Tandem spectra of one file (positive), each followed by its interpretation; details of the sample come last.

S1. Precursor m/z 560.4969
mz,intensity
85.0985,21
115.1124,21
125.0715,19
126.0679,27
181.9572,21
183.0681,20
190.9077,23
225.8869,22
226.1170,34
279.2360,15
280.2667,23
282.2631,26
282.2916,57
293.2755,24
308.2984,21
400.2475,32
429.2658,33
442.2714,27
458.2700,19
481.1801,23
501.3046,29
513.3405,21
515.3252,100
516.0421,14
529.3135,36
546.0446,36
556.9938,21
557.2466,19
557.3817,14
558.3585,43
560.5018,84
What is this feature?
Fragments with one fitting formula: 125.0715 C6H9N2O+, 115.1124 C7H15O+. Formula: undetermined. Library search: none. Eluted at 595 s.

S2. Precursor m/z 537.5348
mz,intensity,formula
228.8079,1,
254.2545,1,
267.7825,1,
271.2721,2,
281.2973,14,
282.2797,100,C18H36NO+
283.2822,21,
284.1375,1,
284.2896,2,
299.3074,17,
300.3056,4,
372.1123,1,
480.3355,2,
502.2693,1,
519.5468,1,
523.9788,1,
534.5618,1,
537.5362,49,C34H69N2O2+ precursor
What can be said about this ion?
[M+H]+ of C34H68N2O2; a weak lead is N-[2-(hexadecanoylamino)ethyl]hexadecanamide, CCCCCCCCCCCCCCCC(=O)NCCNC(=O)CCCCCCCCCCCCCCC or something close to it. Likely class: Fatty Acyls. A better scan would help confirm this. Eluted at 627 s.
Possible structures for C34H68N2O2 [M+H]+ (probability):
N-[2-(hexadecanoylamino)ethyl]hexadecanamide, CCCCCCCCCCCCCCCC(=O)NCCNC(=O)CCCCCCCCCCCCCCC, p=63%
other, p=37%

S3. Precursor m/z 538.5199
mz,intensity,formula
87.0459,6,
117.0928,2,
121.1018,2,
167.1943,3,
199.9095,3,
206.1438,3,
211.2101,2,
236.2497,3,
252.2705,7,
256.2611,4,
257.2632,3,
264.2693,91,C18H34N+
265.2736,16,
266.2692,3,
271.1588,3,
281.2964,5,
282.2813,35,
283.2798,11,
299.3047,5,
300.3007,3,
312.3410,3,
417.2148,3,
425.0721,2,
479.3439,3,
489.8118,2,
502.4934,12,
503.3960,3,
503.4882,4,
520.3413,2,
520.4280,2,
520.5094,100,C34H66NO2+ (loss of H2O)
521.5085,34,
522.5115,7,
535.3447,3,
536.3358,2,
536.5813,4,
Best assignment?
Likely formula C34H67NO3 ([M+H]+, ion C34H68NO3+). Likely class: Sphingolipids. A better scan would help confirm this. Eluted at 594 s.

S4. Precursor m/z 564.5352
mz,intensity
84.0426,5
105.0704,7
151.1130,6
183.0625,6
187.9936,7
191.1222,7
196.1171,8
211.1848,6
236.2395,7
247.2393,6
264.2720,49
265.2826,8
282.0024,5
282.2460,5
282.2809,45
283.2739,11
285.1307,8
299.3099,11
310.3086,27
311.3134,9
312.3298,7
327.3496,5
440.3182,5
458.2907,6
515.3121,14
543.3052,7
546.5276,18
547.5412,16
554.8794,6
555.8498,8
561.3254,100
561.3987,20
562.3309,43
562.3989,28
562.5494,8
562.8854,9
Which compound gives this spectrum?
Best ion formula, uncertain: C36H70NO3+. Some main peaks are unassigned, so the spectrum may be mixed. Eluted at 598 s.

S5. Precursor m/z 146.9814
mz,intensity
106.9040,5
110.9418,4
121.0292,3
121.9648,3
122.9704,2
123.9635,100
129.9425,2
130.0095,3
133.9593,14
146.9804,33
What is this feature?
Likely inorganic or metal-containing ion. Eluted at 607 s.

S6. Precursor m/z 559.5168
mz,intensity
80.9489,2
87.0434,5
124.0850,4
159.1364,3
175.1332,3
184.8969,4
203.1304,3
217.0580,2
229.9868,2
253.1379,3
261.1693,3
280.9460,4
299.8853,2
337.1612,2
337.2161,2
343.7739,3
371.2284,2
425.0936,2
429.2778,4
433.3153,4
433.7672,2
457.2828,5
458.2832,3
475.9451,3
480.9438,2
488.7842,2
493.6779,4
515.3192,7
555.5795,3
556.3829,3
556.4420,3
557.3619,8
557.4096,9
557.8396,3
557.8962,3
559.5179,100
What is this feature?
Best ion formula, uncertain: C34H68N2NaO2+. This ion alone may not settle the call. Eluted at 625 s.

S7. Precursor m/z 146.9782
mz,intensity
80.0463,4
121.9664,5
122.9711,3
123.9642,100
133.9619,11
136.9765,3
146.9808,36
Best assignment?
Likely inorganic or metal-containing ion. Eluted at 623 s.

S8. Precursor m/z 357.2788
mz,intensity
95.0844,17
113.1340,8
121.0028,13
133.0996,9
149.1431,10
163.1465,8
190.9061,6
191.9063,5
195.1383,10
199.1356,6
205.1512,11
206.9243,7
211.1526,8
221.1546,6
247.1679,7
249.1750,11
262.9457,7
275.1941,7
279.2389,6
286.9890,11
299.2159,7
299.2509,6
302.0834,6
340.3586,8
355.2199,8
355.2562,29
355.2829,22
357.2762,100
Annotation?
Best ion formula, uncertain: C24H37O2+. Eluted at 616 s.

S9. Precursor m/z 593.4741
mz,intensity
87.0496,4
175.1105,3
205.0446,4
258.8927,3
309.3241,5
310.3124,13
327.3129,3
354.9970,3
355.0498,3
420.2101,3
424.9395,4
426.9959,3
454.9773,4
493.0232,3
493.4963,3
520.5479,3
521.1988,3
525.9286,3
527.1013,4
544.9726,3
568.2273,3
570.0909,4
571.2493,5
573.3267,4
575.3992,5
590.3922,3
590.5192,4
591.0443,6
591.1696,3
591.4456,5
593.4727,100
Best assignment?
Best ion formula, uncertain: C36H65O6+. A better scan would help confirm this. Eluted at 617 s.

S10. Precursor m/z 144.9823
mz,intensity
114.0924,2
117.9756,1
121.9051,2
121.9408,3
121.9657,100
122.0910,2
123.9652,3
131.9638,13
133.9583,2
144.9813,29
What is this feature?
Likely inorganic or metal-containing ion. Eluted at 614 s.

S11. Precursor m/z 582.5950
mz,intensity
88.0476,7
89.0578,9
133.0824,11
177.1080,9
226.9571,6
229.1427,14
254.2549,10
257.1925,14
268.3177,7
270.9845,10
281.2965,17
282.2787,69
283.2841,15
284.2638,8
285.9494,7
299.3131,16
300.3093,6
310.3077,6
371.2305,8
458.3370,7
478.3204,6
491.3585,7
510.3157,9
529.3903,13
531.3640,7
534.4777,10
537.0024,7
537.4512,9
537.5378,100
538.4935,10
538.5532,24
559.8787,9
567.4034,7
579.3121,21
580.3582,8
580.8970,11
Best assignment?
Best ion formula, uncertain: C36H76N3O2+. A better scan would help confirm this. Eluted at 629 s.

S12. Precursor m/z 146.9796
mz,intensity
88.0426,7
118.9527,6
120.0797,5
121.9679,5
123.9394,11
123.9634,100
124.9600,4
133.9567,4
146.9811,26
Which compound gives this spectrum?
Likely inorganic or metal-containing ion. Eluted at 602 s.

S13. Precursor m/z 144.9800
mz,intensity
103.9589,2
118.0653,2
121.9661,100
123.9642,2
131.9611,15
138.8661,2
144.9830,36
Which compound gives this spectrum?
Likely inorganic or metal-containing ion. Eluted at 596 s.

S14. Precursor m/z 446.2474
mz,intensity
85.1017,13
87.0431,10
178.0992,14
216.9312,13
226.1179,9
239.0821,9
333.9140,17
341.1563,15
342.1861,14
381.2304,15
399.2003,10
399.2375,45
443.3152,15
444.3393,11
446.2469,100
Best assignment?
Fragments with one fitting formula: 87.0431 C4H7O2+, 85.1017 C6H13+. Formula: undetermined. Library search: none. Eluted at 612 s.

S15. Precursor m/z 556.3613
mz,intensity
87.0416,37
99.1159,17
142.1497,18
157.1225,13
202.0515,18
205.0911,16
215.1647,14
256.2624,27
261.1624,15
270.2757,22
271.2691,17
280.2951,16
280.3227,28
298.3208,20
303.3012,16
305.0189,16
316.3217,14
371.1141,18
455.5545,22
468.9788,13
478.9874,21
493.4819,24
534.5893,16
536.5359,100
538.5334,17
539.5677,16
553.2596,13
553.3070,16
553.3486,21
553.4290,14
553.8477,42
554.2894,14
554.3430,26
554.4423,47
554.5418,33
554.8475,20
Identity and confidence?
Fragments with one fitting formula: 157.1225 C9H17O2+, 99.1159 C7H15+. Formula: undetermined. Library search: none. Eluted at 626 s.

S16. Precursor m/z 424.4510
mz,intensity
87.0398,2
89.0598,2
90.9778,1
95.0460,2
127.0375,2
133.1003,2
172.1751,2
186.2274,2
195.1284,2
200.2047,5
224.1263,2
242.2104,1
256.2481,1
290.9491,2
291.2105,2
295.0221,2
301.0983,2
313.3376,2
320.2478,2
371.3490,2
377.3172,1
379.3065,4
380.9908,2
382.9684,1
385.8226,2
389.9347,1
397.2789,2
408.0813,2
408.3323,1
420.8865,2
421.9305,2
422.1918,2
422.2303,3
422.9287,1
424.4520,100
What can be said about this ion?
Best ion formula, uncertain: C28H58NO+. A better scan would help confirm this. Eluted at 598 s.

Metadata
Species: Homo sapiens
MS platform: maXis impact HD
Preparation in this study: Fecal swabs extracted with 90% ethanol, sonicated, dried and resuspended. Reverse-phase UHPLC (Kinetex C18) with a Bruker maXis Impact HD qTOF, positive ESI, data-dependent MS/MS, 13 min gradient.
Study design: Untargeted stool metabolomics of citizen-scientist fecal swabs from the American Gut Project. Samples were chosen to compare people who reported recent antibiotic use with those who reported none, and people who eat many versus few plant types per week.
Material: stool (fecal swab)
Extract: 90% ethanol-water
Method: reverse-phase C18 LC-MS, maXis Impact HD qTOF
Title: American Gut Phase 1 - Metabolomics
